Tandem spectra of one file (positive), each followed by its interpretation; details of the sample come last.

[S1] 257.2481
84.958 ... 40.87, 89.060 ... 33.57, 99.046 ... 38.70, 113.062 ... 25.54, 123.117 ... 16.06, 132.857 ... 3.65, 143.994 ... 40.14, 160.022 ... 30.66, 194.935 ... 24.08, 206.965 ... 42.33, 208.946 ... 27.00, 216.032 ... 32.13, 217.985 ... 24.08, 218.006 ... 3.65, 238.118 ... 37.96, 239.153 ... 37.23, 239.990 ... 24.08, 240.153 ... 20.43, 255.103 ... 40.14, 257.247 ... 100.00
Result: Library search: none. Formula: undetermined. Fragments with one fitting formula: 89.060 C4H9O2+. RT 80 s.

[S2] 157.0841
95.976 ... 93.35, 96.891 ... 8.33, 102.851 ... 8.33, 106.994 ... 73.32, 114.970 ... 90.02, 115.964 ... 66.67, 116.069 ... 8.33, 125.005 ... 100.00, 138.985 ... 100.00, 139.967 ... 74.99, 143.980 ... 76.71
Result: Tentative composition C6H14NaO3+. The call may need more than this one scan. Some main peaks are unassigned, so the spectrum may be mixed. RT 99 s.

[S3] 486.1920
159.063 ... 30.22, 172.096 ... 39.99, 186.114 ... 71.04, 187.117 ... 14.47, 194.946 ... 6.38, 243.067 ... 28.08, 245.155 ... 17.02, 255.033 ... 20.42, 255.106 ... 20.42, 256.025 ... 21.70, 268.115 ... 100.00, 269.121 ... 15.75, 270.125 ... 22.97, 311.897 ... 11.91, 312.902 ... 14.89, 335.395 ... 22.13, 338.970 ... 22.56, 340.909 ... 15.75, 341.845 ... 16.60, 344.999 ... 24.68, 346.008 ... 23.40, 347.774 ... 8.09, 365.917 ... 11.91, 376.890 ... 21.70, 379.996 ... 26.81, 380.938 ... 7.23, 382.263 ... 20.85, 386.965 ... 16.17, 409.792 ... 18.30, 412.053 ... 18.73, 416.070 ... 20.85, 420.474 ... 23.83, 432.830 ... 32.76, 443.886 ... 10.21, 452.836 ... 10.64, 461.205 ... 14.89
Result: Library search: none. Formula candidates: C29H28NO6+ 0.25. RT 181 s.

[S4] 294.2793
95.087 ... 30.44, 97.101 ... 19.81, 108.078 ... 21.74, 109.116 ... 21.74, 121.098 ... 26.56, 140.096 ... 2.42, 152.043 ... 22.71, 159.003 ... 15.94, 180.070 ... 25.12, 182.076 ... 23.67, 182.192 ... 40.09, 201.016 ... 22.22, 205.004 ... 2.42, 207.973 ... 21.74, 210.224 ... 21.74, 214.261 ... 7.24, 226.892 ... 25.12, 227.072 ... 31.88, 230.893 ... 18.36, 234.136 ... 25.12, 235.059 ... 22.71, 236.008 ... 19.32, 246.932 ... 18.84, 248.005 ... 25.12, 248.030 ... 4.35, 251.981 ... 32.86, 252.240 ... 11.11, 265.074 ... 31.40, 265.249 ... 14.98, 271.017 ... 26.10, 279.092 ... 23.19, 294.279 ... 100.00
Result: Tentative composition C19H36NO+. Some main peaks are unassigned, so the spectrum may be mixed. RT 323 s.

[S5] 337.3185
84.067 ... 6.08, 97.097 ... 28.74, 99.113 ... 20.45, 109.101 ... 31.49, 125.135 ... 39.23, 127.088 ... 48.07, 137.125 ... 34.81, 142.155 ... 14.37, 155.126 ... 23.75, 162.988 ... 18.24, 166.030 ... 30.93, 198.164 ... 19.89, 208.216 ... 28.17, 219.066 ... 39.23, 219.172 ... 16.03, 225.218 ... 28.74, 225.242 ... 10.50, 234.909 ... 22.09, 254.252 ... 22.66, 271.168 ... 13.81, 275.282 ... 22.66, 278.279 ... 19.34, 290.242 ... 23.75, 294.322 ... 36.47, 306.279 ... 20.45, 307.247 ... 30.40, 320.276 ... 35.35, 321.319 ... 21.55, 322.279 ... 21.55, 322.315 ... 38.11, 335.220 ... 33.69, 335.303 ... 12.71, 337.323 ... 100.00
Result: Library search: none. Formula: undetermined. Fragments with one fitting formula: 127.088 C6H11N2O+, 109.101 C8H13+. RT 460 s.

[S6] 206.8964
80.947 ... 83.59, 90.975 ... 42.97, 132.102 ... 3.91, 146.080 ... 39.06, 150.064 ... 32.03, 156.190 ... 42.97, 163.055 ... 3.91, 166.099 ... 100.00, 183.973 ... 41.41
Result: Tentative composition C5HBrKN2+. Some main peaks are unassigned, so the spectrum may be mixed. RT 564 s.

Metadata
Source: Pan troglodytes
Mass spectrometer: maXis
Preparation in this study: Skin swabs extracted; C18 reversed-phase LC-MS/MS, positive mode, maXis qTOF.
Method: C18 reversed-phase, positive mode, maXis
Material: skin swab
Study: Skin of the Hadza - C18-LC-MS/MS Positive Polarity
